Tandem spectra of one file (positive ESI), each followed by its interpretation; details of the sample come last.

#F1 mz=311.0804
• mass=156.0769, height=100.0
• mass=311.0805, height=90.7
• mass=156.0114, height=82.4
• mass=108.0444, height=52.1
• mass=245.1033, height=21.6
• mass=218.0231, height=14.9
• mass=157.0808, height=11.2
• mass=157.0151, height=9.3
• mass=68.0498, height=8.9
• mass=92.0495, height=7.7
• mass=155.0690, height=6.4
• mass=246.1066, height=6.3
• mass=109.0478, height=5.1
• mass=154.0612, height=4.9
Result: [M+H]+ of C12H14N4O4S, probably Sulfadimethoxine, COc1cc(NS(=O)(=O)c2ccc(N)cc2)nc(OC)n1. Class: Benzene and substituted derivatives. It comes off at 3.6 min.
Peak assignments: 311.0805 precursor | 245.1033 C12H13N4O2+ (H2O2S lost) | 218.0231 C6H8N3O4S+ (C6H7N lost) | 156.0769 C6H10N3O2+ | 156.0114 C6H6NO2S+ | 154.0612 C6H8N3O2+ | 108.0444 C6H6NO+ | 92.0495 C6H6N+ | 68.0498 C4H6N+
Chance of each structure for C12H14N4O4S [M+H]+: Sulfadimethoxine, COc1cc(NS(=O)(=O)c2ccc(N)cc2)nc(OC)n1 (0.79) | sulphamoprine, COc1cc(OC)nc(NS(=O)(=O)c2ccc(N)cc2)n1 (0.09) | Sulfadoxine, COc1ncnc(NS(=O)(=O)c2ccc(N)cc2)c1OC (0.05) | something else (0.07)

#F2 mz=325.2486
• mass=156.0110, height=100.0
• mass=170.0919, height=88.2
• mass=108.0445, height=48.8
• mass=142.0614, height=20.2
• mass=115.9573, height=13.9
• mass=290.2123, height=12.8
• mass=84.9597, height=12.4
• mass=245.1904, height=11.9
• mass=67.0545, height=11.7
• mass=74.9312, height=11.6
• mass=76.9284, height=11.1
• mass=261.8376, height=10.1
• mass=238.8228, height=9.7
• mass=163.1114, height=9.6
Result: Neutral losses: H2O + NH3 to 290.2123. Small ions: 108.0445 C6H6NO+, 67.0545 C5H7+. It comes off at 4.1 min.

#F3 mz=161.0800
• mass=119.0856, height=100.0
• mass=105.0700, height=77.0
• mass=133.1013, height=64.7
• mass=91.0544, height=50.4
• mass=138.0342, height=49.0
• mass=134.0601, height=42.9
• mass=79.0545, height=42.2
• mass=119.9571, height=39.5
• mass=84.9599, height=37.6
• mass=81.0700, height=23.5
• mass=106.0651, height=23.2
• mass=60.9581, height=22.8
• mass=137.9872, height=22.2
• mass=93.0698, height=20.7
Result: Small ions: 93.0698 C7H9+, 81.0700 C6H9+. It comes off at 4.2 min.

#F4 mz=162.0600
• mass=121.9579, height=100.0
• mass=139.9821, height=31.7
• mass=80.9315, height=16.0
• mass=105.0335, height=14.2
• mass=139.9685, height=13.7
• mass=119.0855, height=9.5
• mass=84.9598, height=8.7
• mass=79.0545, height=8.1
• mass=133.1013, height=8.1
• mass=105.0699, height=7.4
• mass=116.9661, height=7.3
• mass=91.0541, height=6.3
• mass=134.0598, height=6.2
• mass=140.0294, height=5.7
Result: Unassigned. It comes off at 4.3 min.

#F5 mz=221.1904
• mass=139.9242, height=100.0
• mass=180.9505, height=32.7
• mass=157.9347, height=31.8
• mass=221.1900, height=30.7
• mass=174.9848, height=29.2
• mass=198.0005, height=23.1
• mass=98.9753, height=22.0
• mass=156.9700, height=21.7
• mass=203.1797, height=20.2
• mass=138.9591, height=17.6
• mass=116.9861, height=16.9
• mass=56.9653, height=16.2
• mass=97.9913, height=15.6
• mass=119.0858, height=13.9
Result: Likely formula C15H24O ([M+H]+, ion C15H25O+). Some main peaks are unassigned, so the spectrum may be mixed. It comes off at 4.3 min.

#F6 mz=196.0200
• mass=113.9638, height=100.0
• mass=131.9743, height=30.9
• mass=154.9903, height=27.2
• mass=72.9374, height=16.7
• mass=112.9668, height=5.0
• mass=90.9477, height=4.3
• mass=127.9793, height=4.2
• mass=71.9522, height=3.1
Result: Reads as inorganic or metal-containing ion. It comes off at 4.4 min.

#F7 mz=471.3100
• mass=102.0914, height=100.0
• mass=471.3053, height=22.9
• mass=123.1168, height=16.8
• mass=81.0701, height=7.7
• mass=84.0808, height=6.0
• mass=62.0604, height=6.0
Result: Small ions: 123.1168 C9H15+, 102.0914 C5H12NO+, 84.0808 C5H10N+, 81.0701 C6H9+, 62.0604 C2H8NO+. It comes off at 4.4 min.

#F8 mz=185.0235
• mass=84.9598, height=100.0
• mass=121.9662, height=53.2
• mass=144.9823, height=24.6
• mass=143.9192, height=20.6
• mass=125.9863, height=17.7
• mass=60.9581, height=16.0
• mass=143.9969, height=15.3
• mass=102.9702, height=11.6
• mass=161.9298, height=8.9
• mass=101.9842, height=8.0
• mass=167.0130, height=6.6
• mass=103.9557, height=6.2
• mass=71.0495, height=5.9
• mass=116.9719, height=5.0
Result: Reads as inorganic or metal-containing ion. It comes off at 4.5 min.

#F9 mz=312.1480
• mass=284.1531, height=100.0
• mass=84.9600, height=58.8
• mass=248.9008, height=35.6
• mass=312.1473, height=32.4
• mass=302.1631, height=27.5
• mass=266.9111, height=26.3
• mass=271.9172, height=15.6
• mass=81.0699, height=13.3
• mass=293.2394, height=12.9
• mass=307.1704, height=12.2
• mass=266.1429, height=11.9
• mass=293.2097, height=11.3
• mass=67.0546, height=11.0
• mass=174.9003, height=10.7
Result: Neutral losses: CO to 284.1531, CH2O2 to 266.1429. Small ions: 81.0699 C6H9+, 67.0546 C5H7+. It comes off at 4.7 min.

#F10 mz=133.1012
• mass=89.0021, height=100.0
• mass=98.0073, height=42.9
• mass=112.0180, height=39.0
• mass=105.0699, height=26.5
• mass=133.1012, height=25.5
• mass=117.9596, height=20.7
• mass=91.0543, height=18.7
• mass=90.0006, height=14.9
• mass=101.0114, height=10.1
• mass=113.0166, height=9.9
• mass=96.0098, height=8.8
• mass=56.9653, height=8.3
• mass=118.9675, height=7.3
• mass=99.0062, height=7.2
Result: Composition C10H13+; not identified further. Some main peaks are unassigned, so the spectrum may be mixed. It comes off at 4.7 min.

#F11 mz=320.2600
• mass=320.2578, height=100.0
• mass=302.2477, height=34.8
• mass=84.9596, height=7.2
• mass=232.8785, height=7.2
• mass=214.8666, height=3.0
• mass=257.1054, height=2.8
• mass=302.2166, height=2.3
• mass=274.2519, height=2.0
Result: Likely formula C20H33NO2 ([M+H]+, ion C20H34NO2+). It comes off at 4.8 min.
Peak assignments: 320.2578 precursor | 302.2477 C20H32NO+ (H2O lost) | 274.2519 C19H32N+ (CH2O2 lost)

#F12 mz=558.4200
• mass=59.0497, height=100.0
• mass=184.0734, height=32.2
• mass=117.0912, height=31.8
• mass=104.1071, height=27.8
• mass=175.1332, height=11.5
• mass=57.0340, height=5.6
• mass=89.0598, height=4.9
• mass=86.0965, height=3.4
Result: Small ions: 117.0912 C6H13O2+, 104.1071 C5H14NO+, 59.0497 C3H7O+, 57.0340 C3H5O+. It comes off at 5.0 min.

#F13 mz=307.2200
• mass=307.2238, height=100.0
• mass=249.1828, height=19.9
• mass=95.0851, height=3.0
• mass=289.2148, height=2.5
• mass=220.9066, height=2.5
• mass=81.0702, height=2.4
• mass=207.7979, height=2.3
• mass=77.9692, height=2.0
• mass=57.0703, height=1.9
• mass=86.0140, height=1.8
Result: Small ions: 95.0851 C7H11+, 81.0702 C6H9+, 57.0703 C4H9+. It comes off at 5.5 min.

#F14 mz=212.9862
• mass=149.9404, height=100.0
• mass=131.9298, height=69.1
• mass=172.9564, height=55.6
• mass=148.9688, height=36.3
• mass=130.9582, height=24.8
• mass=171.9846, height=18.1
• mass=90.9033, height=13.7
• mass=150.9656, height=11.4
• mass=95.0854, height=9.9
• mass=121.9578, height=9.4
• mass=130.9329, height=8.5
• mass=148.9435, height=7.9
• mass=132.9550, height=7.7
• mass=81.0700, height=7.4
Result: Reads as inorganic or metal-containing ion. It comes off at 5.5 min.

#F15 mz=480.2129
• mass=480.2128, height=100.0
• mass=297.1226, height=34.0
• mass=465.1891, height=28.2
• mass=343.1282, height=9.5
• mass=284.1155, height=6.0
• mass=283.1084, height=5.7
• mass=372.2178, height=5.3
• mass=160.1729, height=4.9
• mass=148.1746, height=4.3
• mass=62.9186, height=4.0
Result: Ion formula probably C26H30N3O6+. It comes off at 5.6 min.
Peak assignments: 480.2128 precursor | 465.1891 C25H27N3O6+• | 343.1282 C18H19N2O5+ | 297.1226 C17H17N2O3+ | 284.1155 C16H16N2O3+• | 283.1084 C16H15N2O3+

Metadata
Species: Mus musculus
Acquired on: Q Exactive
Treatment: control (no sleep deprivation)
Method: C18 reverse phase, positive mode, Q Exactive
Health: healthy
Extract: methanol-water (4:1)
Strain: C57BL/6N
Material: serum
Data set: ONR Primary - plasma
